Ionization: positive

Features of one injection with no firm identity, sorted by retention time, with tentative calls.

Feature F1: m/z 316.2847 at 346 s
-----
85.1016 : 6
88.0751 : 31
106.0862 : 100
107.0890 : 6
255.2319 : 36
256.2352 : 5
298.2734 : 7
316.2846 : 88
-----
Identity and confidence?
Likely N,N-bis(2-hydroxyethyl)tetradecanamide, CCCCCCCCCCCCCC(=O)N(CCO)CCO or a close isomer (C18H37NO3, [M+H]+). Estimated probability 0.72.
Chance of each structure for C18H37NO3 [M+H]+: N,N-bis(2-hydroxyethyl)tetradecanamide, CCCCCCCCCCCCCC(=O)N(CCO)CCO 72% | not listed 28%
Annotated peaks: 85.1016 C6H13+ | 88.0751 C4H10NO+ | 106.0862 C4H12NO2+ | 255.2319 C16H31O2+ (C2H7NO lost) | 298.2734 C18H36NO2+ (H2O lost) | 316.2846 precursor

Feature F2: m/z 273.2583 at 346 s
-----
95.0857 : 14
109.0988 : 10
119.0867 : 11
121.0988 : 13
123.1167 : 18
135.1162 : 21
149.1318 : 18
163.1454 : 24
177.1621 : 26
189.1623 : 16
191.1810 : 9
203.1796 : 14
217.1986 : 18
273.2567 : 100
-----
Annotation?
The ion is C20H33+.

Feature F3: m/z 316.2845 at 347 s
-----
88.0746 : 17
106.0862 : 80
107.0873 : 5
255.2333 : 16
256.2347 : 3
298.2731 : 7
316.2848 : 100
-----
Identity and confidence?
Likely formula C18H37NO3 ([M+H]+, ion C18H38NO3+). This scan alone may not settle the call. Estimated probability 0.76.
Chance of each structure for C18H37NO3 [M+H]+: N,N-bis(2-hydroxyethyl)tetradecanamide, CCCCCCCCCCCCCC(=O)N(CCO)CCO 25% | not listed 75%
Annotated peaks: 88.0746 C4H10NO+ | 106.0862 C4H12NO2+ | 298.2731 C18H36NO2+ (H2O lost) | 316.2848 precursor

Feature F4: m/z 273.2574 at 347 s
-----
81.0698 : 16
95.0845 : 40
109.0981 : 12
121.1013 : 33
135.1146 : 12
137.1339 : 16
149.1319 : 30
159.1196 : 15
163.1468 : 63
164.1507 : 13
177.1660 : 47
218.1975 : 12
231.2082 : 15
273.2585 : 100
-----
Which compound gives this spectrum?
The ion is C20H33+.

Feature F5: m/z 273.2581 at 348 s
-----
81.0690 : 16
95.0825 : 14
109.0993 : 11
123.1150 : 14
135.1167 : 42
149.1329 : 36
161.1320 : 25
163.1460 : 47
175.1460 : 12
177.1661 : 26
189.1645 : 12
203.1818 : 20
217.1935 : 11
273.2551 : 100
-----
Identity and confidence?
By mass alone: 161.1320 C12H17+, 149.1329 C11H17+, 135.1167 C10H15+, 81.0690 C6H9+. No confident formula. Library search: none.

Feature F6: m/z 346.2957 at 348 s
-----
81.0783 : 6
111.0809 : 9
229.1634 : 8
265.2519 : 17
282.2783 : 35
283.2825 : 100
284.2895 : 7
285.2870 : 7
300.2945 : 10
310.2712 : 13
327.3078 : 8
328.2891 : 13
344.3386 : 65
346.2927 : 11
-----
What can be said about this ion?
Best ion formula, uncertain: C19H40NO4+.

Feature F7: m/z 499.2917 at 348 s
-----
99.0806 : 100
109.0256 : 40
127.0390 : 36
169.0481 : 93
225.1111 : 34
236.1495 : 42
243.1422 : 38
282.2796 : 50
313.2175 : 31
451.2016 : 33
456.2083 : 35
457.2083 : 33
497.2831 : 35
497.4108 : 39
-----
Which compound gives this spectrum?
By mass alone: 127.0390 C6H7O3+, 99.0806 C6H11O+. No confident formula. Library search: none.

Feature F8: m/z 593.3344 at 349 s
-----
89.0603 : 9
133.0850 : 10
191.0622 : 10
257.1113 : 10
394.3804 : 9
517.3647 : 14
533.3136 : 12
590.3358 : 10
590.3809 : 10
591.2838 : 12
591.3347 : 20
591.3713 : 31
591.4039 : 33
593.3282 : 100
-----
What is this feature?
Neutral losses: C2H4O2 to 533.3136. By mass alone: 89.0603 C4H9O2+. Often a marker: 89.0603 (polyethylene glycol unit); isomers are possible. No confident formula. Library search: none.

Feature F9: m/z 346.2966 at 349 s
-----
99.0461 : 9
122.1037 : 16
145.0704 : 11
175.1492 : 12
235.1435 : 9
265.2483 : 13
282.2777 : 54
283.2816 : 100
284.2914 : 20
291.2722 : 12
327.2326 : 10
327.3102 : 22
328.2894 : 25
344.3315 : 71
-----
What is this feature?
The ion is C19H40NO4+. This scan alone may not settle the call.

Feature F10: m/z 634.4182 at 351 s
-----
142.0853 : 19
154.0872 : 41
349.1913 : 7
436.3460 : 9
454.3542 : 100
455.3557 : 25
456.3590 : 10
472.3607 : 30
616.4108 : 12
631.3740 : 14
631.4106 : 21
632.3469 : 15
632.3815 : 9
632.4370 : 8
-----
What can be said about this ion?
Neutral losses: C6H12O6 to 454.3542. No confident formula. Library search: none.

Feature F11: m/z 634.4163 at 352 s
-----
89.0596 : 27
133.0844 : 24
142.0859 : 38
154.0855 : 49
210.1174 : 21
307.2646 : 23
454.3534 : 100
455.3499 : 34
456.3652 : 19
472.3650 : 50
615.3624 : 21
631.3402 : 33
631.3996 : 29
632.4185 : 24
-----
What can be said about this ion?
Best ion formula, uncertain: C32H60NO11+.

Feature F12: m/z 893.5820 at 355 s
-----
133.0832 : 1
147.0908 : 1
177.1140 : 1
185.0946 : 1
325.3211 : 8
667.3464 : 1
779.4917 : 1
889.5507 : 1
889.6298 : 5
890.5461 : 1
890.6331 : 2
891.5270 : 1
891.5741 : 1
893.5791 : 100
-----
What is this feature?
By mass alone: 147.0908 C9H11N2+. No confident formula. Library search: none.

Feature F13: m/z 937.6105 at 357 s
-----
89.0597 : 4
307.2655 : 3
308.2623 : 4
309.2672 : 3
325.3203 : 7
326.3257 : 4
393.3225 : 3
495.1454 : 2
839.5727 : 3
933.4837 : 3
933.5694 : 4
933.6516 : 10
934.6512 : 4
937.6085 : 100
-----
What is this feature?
By mass alone: 89.0597 C4H9O2+. Often a marker: 89.0597 (polyethylene glycol unit); isomers are possible. No confident formula. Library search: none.

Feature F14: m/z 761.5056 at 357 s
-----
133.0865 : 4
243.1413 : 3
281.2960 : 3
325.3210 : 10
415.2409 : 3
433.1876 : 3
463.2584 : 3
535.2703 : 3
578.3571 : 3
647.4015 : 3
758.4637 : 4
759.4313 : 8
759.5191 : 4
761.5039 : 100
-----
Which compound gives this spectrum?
No confident formula. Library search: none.

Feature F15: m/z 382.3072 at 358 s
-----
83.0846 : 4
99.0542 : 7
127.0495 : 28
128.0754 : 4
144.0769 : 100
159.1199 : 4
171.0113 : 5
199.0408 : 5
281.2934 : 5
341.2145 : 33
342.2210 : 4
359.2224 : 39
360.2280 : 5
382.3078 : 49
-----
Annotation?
Best ion formula, uncertain: C21H40N3O3+. This scan alone may not settle the call. Estimated probability 0.81.
Annotated peaks: 99.0542 C4H7N2O+ | 127.0495 C5H7N2O2+ | 144.0769 C5H10N3O2+ | 281.2934 C18H37N2+ | 382.3078 precursor

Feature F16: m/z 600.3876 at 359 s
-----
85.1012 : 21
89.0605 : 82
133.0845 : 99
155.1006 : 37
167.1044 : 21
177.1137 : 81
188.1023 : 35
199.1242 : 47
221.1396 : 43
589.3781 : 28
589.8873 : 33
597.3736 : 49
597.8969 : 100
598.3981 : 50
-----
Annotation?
By mass alone: 85.1012 C6H13+. No confident formula. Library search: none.

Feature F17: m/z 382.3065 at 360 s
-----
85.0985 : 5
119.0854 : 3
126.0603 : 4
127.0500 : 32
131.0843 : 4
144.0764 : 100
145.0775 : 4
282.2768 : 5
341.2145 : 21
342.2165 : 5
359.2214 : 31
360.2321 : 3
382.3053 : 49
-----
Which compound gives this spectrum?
Best ion formula, uncertain: C21H40N3O3+. This scan alone may not settle the call. Estimated probability 0.79.
Annotated peaks: 127.0500 C5H7N2O2+ | 144.0764 C5H10N3O2+ | 382.3053 precursor

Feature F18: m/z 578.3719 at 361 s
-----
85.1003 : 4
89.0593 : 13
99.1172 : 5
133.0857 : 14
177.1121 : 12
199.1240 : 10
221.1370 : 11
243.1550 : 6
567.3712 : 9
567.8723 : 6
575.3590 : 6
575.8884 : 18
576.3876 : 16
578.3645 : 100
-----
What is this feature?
By mass alone: 133.0857 C6H13O3+, 99.1172 C7H15+, 89.0593 C4H9O2+, 85.1003 C6H13+. Often a marker: 133.0857 (polyethylene glycol unit), 89.0593 (polyethylene glycol unit); isomers are possible. No confident formula. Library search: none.

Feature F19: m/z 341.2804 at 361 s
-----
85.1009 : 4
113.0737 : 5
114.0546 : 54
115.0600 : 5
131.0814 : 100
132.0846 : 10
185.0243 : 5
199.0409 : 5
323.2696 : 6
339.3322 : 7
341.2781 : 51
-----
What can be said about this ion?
Likely formula C19H36N2O3 ([M+H]+, ion C19H37N2O3+). This scan alone may not settle the call. Estimated probability 0.75.
Annotated peaks: 114.0546 C5H8NO2+ | 131.0814 C5H11N2O2+ | 323.2696 C19H35N2O2+ (H2O lost) | 341.2781 precursor

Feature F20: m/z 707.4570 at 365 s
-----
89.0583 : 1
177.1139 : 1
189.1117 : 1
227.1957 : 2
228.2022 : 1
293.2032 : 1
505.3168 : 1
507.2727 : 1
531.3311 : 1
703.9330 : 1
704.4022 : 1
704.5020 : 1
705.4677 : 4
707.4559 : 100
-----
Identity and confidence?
Best ion formula, uncertain: C34H68NaO13+. This scan alone may not settle the call.

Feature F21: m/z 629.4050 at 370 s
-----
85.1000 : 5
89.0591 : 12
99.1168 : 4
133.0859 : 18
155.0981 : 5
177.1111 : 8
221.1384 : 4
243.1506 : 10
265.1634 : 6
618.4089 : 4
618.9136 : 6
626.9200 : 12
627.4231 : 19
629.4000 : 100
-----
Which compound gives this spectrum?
By mass alone: 133.0859 C6H13O3+, 99.1168 C7H15+, 89.0591 C4H9O2+. Often a marker: 133.0859 (polyethylene glycol unit), 89.0591 (polyethylene glycol unit); isomers are possible. No confident formula. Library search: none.

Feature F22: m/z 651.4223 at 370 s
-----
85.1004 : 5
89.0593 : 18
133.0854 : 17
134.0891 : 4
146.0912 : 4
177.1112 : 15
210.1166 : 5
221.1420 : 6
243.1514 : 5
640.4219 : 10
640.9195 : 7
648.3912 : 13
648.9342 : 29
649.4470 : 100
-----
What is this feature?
By mass alone: 89.0593 C4H9O2+, 85.1004 C6H13+. Often a marker: 89.0593 (polyethylene glycol unit); isomers are possible. No confident formula. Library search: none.

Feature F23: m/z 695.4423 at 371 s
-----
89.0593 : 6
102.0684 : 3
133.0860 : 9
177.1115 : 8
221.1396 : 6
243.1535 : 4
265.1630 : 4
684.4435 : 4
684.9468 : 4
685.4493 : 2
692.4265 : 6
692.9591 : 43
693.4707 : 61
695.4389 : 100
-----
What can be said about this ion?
By mass alone: 133.0860 C6H13O3+, 89.0593 C4H9O2+. No confident formula. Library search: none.

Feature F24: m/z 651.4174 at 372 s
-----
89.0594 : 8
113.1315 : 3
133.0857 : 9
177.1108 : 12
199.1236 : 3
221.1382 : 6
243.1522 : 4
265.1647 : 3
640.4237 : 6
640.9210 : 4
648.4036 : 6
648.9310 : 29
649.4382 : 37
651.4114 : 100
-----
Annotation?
By mass alone: 133.0857 C6H13O3+, 89.0594 C4H9O2+. Often a marker: 133.0857 (polyethylene glycol unit), 89.0594 (polyethylene glycol unit); isomers are possible. No confident formula. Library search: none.

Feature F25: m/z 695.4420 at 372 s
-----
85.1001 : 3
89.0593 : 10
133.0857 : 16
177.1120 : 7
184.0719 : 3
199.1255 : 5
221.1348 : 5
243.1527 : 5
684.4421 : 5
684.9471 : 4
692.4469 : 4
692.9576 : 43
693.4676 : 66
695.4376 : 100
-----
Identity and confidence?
By mass alone: 133.0857 C6H13O3+, 89.0593 C4H9O2+. Often a marker: 133.0857 (polyethylene glycol unit); isomers are possible. No confident formula. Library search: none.

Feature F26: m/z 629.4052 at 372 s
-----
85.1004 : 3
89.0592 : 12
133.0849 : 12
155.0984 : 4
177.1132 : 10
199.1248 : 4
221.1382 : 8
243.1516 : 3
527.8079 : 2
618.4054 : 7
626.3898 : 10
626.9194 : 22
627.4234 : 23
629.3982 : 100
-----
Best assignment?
By mass alone: 89.0592 C4H9O2+, 85.1004 C6H13+. Often a marker: 89.0592 (polyethylene glycol unit); isomers are possible. No confident formula. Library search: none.

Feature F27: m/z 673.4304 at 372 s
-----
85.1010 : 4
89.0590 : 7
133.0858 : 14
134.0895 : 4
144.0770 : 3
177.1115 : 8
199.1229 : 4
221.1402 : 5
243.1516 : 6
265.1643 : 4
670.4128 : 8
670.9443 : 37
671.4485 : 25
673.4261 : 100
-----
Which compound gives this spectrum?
By mass alone: 133.0858 C6H13O3+, 89.0590 C4H9O2+, 85.1010 C6H13+. Often a marker: 133.0858 (polyethylene glycol unit), 89.0590 (polyethylene glycol unit); isomers are possible. No confident formula. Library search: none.

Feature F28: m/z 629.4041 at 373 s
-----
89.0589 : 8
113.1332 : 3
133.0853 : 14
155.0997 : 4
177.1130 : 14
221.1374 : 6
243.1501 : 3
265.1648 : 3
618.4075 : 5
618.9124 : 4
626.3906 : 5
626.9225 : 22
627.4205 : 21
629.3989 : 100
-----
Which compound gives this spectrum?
By mass alone: 89.0589 C4H9O2+. Often a marker: 89.0589 (polyethylene glycol unit); isomers are possible. No confident formula. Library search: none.

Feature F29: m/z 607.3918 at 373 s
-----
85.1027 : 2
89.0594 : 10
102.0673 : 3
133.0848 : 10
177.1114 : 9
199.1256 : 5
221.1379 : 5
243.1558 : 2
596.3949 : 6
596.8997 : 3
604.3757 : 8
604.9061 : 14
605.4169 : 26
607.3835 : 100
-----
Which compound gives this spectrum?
By mass alone: 89.0594 C4H9O2+. Often a marker: 89.0594 (polyethylene glycol unit); isomers are possible. No confident formula. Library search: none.
